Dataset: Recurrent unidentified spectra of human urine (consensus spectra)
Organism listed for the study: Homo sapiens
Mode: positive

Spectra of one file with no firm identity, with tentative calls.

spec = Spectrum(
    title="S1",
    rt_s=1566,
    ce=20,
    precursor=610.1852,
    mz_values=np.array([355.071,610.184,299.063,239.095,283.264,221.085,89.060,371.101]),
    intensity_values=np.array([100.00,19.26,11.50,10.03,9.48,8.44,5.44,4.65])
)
Reads as siloxane background ion.

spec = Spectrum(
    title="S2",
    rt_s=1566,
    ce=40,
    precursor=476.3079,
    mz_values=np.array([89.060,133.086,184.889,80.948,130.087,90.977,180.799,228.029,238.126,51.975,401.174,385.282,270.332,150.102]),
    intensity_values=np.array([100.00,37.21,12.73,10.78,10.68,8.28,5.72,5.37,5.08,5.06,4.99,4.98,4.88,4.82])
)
Likely decaethylene glycol, OCCOCCOCCOCCOCCOCCOCCOCCOCCOCCO (C20H42O11, [M+NH4]+).
Assigned peaks: 133.086: C6H13O3+ from *CCOCCOCCO; 89.060: C4H9O2+ from *CCOCCO
Structure candidates for C20H42O11 [M+NH4]+, most likely first: decaethylene glycol, OCCOCCOCCOCCOCCOCCOCCOCCOCCOCCO, p=0.83; not listed, p=0.17

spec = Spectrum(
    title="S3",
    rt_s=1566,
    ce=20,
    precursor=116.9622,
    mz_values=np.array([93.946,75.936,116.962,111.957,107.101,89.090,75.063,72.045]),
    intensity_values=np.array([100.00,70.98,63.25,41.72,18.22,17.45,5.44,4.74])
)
Reads as inorganic or metal-containing ion.

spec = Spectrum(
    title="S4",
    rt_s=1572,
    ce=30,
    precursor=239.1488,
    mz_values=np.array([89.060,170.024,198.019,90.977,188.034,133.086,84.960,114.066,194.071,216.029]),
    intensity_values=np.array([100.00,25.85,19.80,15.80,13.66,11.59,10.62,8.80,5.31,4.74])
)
Low-mass fragments fit 133.086 C6H13O3+, 114.066 C4H8N3O+, 89.060 C4H9O2+. Ranked ion formulas (unconfirmed): C10H23O6+ 0.17. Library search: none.

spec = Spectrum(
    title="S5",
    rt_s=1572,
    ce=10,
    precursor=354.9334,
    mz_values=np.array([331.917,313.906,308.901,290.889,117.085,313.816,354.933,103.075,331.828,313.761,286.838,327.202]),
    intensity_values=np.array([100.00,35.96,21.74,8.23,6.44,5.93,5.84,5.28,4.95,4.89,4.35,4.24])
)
Reads as inorganic or metal-containing ion.

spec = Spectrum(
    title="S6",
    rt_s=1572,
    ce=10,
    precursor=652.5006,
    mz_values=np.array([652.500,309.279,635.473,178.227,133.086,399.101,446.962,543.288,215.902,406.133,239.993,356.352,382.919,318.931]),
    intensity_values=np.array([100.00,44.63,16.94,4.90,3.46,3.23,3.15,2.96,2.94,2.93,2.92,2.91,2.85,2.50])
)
Precursor loses NH3 to 635.473. Ranked ion formulas (unconfirmed): C34H70NO10+ 0.77. Top candidate: [M+NH4]+ of C34H66O10. Under C34H70NO10+: assigned ions: 635.473 C34H67O10+, 356.352 C22H46NO2+, 309.279 C20H37O2+. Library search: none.

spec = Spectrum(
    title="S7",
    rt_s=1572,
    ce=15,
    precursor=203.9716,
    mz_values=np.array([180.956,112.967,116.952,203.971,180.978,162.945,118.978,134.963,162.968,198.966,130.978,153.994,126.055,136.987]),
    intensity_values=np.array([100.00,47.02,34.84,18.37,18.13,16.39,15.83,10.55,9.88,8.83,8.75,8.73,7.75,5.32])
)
Reads as inorganic or metal-containing ion.

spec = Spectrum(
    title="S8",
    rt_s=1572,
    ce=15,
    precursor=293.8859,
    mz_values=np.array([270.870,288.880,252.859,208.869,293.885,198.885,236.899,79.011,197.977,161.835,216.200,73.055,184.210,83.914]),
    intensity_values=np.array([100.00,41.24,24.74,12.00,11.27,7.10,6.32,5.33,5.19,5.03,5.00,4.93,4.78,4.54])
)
Reads as inorganic or metal-containing ion.

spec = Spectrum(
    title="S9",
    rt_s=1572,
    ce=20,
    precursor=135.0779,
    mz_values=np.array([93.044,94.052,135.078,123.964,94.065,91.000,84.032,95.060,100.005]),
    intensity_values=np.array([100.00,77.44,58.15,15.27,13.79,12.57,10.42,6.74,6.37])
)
Low-mass fragments fit 94.065 C6H8N+, 93.044 C5H5N2+. No confident formula. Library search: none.

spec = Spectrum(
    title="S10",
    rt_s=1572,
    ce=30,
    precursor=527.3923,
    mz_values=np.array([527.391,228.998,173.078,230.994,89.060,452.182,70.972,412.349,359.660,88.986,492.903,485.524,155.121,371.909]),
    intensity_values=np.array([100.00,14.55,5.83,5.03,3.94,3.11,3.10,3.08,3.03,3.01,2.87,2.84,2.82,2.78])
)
Low-mass fragments fit 89.060 C4H9O2+. No confident formula. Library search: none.

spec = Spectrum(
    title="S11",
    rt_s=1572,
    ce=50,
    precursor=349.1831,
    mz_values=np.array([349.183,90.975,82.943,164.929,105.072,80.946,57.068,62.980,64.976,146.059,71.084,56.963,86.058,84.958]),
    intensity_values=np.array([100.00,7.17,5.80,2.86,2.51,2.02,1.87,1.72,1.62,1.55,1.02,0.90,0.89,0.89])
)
The ion is C14H30NaO8+. Another ion of the same compound would help confirm this.

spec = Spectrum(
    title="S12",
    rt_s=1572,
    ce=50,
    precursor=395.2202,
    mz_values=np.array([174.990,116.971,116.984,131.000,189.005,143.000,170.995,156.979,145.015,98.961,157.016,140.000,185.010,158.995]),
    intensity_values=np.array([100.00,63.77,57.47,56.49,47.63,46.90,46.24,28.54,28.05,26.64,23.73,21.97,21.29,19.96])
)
Likely calcium adduct ion: CaC17H36N2O4Na+.

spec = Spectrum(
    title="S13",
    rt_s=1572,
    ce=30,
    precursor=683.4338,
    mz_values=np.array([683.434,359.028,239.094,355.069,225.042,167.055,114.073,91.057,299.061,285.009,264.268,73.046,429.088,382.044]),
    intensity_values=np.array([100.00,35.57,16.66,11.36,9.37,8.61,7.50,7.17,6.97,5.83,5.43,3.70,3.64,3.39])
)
Reads as siloxane background ion.

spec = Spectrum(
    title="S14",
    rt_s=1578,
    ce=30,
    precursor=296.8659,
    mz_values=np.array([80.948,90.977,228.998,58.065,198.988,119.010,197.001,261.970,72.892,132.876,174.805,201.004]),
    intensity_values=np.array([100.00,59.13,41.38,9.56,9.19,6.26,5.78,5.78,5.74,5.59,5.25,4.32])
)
Reads as inorganic or metal-containing ion.

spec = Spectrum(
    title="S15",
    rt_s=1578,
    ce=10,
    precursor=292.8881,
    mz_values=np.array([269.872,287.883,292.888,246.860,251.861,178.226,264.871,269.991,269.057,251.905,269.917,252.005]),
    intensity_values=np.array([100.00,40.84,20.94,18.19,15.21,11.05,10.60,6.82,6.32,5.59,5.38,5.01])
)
Reads as inorganic or metal-containing ion.

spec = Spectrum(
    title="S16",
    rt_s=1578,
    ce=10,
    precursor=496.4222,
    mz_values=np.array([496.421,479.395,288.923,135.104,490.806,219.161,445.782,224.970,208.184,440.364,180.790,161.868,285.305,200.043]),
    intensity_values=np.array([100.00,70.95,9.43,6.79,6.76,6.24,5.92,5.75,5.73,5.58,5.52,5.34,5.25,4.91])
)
C26H58NO7+; most likely C26H54O7 as [M+NH4]+. No structure assigned. A better scan would help confirm this.
Assigned peaks: 496.421: C26H58NO7+ precursor; 479.395: C26H55O7+ (NH3 lost)
Structure candidates for C26H54O7 [M+NH4]+, most likely first: 3,6,9,12,15,18-Hexaoxadotriacontan-1-ol, CCCCCCCCCCCCCCOCCOCCOCCOCCOCCOCCO, p=0.30; CCCCCCCCCCCCC(C)OCCOCCOCCOCCOCCOCCO (in silico), p=0.05; not listed, p=0.65

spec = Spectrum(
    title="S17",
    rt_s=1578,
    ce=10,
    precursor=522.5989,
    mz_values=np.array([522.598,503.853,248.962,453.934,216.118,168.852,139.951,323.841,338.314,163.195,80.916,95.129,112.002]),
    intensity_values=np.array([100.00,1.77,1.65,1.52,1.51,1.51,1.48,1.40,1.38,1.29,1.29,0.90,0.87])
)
Reads as inorganic or metal-containing ion.

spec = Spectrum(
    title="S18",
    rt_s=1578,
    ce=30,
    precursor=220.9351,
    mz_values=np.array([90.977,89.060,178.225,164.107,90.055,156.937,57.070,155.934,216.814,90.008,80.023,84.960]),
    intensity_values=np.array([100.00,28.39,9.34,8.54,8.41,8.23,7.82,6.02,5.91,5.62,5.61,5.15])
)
Reads as inorganic or metal-containing ion. A better scan would help confirm this.

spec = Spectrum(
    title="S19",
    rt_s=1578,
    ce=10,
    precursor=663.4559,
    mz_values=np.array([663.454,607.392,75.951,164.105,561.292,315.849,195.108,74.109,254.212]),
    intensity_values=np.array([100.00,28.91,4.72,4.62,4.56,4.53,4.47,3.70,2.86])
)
Tentatively Tris(2,4-di-tert-butylphenyl)phosphate, CC(C)(C)c1ccc(OP(=O)(Oc2ccc(C(C)(C)C)cc2C(C)(C)C)Oc2ccc(C(C)(C)C)cc2C(C)(C)C)c(C(C)(C)C)c1 (C42H63O4P, [M+H]+). A better scan would help confirm this.
Assigned peaks: 663.454: C42H64O4P+ precursor; 607.392: C38H56O4P+ (C4H8 lost)
Structure candidates for C42H63O4P [M+H]+, most likely first: Tris(2,4-di-tert-butylphenyl)phosphate, CC(C)(C)c1ccc(OP(=O)(Oc2ccc(C(C)(C)C)cc2C(C)(C)C)Oc2ccc(C(C)(C)C)cc2C(C)(C)C)c(C(C)(C)C)c1, p=0.65; tris(3,5-ditert-butylphenyl) phosphate, CC(C)(C)c1cc(OP(=O)(Oc2cc(C(C)(C)C)cc(C(C)(C)C)c2)Oc2cc(C(C)(C)C)cc(C(C)(C)C)c2)cc(C(C)(C)C)c1, p=0.03; not listed, p=0.32

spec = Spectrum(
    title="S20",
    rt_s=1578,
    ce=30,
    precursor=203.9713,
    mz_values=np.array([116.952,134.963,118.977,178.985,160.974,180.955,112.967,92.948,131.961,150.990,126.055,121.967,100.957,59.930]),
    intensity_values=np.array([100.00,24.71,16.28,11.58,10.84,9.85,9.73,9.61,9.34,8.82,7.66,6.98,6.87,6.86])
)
Reads as inorganic or metal-containing ion.

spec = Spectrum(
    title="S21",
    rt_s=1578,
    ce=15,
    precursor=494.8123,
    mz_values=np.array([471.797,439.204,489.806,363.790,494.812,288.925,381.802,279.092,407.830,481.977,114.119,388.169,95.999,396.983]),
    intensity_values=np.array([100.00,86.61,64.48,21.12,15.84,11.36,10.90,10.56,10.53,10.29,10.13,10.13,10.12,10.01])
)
Reads as inorganic or metal-containing ion.

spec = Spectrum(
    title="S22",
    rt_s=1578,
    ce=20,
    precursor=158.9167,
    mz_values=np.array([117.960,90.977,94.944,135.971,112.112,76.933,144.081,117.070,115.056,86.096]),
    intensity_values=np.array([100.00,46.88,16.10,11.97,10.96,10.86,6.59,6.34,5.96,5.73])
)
Reads as inorganic or metal-containing ion.

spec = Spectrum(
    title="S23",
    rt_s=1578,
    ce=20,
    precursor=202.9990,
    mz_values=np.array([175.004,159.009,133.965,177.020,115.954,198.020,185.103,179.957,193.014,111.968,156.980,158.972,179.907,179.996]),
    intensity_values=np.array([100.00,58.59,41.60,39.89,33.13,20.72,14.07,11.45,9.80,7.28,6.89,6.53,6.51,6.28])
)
Reads as metal adduct ion.

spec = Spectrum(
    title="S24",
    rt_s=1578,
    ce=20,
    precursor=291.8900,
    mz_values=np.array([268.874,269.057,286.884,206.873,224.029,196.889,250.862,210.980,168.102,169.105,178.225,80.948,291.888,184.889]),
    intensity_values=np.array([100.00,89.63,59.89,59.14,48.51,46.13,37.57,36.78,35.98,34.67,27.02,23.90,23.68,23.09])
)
Reads as inorganic or metal-containing ion.

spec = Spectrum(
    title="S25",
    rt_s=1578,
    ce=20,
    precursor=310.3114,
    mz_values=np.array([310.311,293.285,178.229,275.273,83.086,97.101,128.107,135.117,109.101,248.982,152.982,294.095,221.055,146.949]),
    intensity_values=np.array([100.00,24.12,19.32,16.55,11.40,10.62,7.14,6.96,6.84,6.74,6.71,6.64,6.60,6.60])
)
Precursor loses NH3 to 293.285. Low-mass fragments fit 128.107 C7H14NO+, 109.101 C8H13+, 97.101 C7H13+, 83.086 C6H11+. No confident formula. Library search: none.

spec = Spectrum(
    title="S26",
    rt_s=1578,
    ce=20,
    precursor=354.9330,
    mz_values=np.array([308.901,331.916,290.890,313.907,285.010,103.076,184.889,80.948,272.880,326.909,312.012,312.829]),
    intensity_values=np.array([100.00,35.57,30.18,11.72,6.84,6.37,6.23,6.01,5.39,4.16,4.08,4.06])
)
Reads as inorganic or metal-containing ion.

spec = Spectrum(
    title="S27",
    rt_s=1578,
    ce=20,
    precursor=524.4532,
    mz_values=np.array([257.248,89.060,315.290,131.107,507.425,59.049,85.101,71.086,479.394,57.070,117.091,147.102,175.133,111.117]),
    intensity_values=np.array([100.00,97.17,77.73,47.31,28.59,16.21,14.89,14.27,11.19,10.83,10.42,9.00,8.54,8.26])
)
[M+NH4]+ of C28H58O7; a weak lead is CCCCCCCCCCCCCOCC(C)OCC(C)OCC(C)OCCOCCOCCO or something close to it. Likely class: Organooxygen compounds.
Assigned peaks: 507.425: C28H59O7+ (NH3 lost); 479.394: C26H55O7+ (C2H7N lost); 257.248: C16H33O2+; 175.133: C9H19O3+; 147.102: C7H15O3+; 131.107: C7H15O2+; 117.091: C6H13O2+; 111.117: C8H15+; 85.101: C6H13+; 71.086: C5H11+; 59.049: C3H7O+; 57.070: C4H9+

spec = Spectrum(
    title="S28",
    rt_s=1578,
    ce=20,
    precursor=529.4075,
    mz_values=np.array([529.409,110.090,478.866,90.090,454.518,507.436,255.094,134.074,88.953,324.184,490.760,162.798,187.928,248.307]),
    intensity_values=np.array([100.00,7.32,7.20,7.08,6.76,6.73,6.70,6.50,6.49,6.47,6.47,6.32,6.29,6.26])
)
The ion is C28H58NaO7+. Another ion of the same compound would help confirm this.

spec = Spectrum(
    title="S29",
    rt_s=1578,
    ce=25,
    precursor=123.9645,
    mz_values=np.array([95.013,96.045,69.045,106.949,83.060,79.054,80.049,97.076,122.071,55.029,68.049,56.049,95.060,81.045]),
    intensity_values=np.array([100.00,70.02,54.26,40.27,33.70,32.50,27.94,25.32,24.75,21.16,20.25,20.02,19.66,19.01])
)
No confident formula. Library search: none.
